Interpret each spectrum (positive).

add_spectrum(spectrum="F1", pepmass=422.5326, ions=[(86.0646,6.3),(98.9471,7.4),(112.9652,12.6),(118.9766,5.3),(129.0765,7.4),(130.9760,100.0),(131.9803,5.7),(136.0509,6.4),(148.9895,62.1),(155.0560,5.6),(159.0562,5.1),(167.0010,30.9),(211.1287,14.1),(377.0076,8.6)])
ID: Likely inorganic or metal-containing ion. Retention time: 0.7 min.

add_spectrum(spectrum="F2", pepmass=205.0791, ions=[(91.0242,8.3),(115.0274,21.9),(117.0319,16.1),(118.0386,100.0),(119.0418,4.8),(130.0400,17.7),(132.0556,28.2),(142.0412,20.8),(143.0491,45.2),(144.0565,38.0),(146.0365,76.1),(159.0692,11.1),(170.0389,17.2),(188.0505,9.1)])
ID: Not annotated. Retention time: 0.7 min.

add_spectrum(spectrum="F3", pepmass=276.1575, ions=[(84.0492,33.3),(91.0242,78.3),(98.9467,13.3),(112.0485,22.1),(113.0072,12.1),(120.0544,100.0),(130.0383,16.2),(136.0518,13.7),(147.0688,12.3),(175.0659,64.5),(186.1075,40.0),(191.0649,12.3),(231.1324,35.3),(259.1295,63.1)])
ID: Mass differences fit NH3 to 259.1295. Retention time: 0.8 min.

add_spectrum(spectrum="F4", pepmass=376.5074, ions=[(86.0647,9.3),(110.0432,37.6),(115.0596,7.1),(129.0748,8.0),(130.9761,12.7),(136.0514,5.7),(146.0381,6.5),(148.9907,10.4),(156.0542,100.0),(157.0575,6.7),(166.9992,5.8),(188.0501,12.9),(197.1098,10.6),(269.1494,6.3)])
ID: Likely inorganic or metal-containing ion. This scan alone may not settle the call. Retention time: 0.8 min.

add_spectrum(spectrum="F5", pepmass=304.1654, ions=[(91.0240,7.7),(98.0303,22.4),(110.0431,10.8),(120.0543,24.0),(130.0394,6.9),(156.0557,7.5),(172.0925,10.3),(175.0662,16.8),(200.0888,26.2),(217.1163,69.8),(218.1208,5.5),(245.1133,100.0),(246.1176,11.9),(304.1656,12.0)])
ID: Probably not a sample metabolite as such: magnesium adduct ion, MgC14H29O3Cl+. Retention time: 1.0 min.

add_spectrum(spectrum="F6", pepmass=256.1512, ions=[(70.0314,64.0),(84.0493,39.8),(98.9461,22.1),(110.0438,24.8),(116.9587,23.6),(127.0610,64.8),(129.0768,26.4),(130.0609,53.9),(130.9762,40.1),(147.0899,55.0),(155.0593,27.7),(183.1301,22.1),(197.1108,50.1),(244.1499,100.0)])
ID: Unknown. Retention time: 1.0 min.

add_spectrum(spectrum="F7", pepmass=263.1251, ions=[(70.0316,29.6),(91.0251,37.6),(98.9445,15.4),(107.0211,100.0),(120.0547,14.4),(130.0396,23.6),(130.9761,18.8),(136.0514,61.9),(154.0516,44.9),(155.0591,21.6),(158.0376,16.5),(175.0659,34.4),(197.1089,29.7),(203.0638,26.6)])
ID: By mass alone: 130.0396 C7H4N3+. Retention time: 1.2 min.

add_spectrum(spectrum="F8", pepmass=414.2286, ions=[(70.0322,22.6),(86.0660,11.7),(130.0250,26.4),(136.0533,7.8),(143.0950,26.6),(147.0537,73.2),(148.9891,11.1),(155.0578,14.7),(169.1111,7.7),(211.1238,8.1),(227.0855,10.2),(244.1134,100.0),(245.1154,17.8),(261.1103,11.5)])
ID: Probably not a sample metabolite as such: magnesium adduct ion, MgC18H36N3O4S+. Retention time: 1.4 min.

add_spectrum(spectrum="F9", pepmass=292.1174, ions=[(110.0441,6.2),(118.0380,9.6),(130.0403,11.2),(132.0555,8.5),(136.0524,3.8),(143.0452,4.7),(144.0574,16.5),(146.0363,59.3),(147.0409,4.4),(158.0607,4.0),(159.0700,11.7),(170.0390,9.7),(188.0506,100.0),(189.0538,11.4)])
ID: By mass alone: 132.0555 C7H6N3+, 130.0403 C7H4N3+. Retention time: 1.4 min.

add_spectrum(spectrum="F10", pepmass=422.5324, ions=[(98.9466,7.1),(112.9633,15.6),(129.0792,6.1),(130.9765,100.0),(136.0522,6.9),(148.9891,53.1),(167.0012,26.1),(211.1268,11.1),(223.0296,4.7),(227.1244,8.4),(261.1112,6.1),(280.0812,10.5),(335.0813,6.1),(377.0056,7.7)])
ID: Likely inorganic or metal-containing ion. Retention time: 1.5 min.

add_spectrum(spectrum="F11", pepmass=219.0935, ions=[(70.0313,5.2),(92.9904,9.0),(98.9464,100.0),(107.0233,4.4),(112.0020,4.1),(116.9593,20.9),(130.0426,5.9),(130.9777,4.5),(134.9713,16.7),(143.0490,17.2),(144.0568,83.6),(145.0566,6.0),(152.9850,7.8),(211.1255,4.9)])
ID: Likely inorganic or metal-containing ion. Retention time: 1.6 min.

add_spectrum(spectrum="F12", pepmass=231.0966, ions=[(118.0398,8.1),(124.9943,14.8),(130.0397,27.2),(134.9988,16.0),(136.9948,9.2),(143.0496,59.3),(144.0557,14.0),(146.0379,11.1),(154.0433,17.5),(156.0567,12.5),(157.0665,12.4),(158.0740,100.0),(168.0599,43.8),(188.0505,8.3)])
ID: By mass alone: 118.0398 C6H4N3+. Retention time: 1.6 min.

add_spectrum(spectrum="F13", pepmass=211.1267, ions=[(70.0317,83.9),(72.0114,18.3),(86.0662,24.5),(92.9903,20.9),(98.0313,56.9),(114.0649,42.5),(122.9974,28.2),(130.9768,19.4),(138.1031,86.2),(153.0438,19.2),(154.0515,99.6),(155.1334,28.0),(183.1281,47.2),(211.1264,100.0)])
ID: Not annotated. Retention time: 1.9 min.

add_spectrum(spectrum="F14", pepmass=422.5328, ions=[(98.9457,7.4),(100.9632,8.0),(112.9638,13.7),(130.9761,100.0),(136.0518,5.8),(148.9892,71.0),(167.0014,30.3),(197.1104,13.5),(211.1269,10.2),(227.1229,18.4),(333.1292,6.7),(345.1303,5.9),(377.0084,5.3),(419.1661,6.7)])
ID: Likely inorganic or metal-containing ion. Retention time: 2.1 min.

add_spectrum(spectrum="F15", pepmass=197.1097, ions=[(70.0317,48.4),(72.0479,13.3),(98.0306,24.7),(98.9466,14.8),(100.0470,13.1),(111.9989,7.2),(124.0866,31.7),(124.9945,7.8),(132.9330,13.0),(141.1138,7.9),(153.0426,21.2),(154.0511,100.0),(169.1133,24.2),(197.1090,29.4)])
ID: Mass differences fit CO to 169.1133. Retention time: 2.1 min.

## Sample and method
Species: Staphylococcus sp.
Instrument: impact HD
Material: culture extract of skin isolate
Medium: TSB
Extract: SPE HLB, 100% MeOH elution
Setting: human skin isolate
Data set: Human Skin Microbiome Isolates
Accession: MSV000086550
